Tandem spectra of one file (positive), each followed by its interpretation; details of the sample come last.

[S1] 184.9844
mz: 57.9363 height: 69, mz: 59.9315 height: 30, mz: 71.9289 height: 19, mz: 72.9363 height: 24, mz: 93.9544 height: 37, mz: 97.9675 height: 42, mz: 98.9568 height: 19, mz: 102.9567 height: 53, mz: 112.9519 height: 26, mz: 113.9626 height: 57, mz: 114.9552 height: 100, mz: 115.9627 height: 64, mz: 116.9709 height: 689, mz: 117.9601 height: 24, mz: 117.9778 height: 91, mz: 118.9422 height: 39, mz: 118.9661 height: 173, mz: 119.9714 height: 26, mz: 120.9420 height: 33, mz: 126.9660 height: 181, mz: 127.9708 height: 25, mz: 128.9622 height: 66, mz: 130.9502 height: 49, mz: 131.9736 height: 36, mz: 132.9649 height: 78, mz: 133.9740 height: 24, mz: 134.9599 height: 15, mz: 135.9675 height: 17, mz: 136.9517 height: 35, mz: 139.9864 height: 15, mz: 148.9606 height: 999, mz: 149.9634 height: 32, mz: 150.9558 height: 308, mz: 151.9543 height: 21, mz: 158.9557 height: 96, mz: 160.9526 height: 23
Likely inorganic or metal-containing ion. (p = 0.80). It comes off at 13.2 min.

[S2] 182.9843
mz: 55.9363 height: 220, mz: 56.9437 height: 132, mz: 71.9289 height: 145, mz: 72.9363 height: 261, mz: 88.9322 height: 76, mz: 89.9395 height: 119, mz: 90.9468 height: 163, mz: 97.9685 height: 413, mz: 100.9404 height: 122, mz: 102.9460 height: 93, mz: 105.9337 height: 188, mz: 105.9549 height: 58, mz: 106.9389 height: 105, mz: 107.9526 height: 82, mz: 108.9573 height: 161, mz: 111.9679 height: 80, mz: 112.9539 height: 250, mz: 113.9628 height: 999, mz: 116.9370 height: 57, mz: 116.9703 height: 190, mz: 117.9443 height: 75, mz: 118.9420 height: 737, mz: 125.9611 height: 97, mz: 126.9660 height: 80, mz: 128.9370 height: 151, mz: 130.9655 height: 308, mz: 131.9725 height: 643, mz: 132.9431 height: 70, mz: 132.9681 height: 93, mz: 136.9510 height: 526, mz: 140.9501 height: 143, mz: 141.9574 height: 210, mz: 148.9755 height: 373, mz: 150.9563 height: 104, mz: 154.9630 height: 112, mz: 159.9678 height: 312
Likely inorganic or metal-containing ion. (p = 0.80). It comes off at 13.4 min.

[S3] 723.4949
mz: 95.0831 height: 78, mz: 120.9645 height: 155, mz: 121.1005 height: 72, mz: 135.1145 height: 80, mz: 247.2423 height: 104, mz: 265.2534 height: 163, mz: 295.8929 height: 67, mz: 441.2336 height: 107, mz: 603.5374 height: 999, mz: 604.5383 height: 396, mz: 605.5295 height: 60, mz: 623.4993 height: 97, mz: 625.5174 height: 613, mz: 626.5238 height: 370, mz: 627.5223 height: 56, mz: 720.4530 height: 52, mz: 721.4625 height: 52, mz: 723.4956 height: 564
Losses from the precursor: H3PO4 to 625.5174. Low-mass fragments fit 121.1005 C9H13+. It comes off at 13.1 min.

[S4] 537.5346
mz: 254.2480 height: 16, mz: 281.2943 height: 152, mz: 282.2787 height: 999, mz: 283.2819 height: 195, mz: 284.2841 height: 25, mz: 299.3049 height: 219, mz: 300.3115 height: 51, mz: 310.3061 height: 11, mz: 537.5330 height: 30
Tentatively N-[2-(hexadecanoylamino)ethyl]hexadecanamide, CCCCCCCCCCCCCCCC(=O)NCCNC(=O)CCCCCCCCCCCCCCC or a related isomer (C34H68N2O2, [M+H]+). Likely class: Fatty Acyls. (p = 0.68). It comes off at 12.0 min.
Peaks:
- 537.5330 C34H69N2O2+ precursor
- 299.3049 C18H39N2O+
- 282.2787 C18H36NO+
- 281.2943 C18H37N2+
Structure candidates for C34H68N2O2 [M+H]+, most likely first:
- N-[2-(hexadecanoylamino)ethyl]hexadecanamide, CCCCCCCCCCCCCCCC(=O)NCCNC(=O)CCCCCCCCCCCCCCC (68%)
- something else (32%)

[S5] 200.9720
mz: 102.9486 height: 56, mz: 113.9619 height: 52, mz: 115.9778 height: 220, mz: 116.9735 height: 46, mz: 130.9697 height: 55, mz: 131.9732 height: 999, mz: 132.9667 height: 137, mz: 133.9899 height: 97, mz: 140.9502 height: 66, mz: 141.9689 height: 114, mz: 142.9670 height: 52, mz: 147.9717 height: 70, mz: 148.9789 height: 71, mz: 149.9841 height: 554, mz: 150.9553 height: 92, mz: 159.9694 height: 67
Likely inorganic or metal-containing ion. (p = 0.80). It comes off at 13.4 min.

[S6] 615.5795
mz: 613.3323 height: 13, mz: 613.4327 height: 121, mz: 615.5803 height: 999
Ion formula C38H76N2NaO2+; adduct and structure open. This ion alone may not settle the call. It comes off at 11.9 min.

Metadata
Source given for the study: food metagenome
Acquired on: maXis
Study design: Food and beverage samples from Italy, including plants, insects, dairy and processed foods, were profiled by untargeted LC-MS/MS after ethanol-water extraction. The design is a survey of many food types, with no treatment groups.
Extract: ethanol-water (19:1)
Method: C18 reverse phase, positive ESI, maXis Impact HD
Material: cashew
Food source: plant
Dataset: GFOP - Food - Italy - Italy plate2
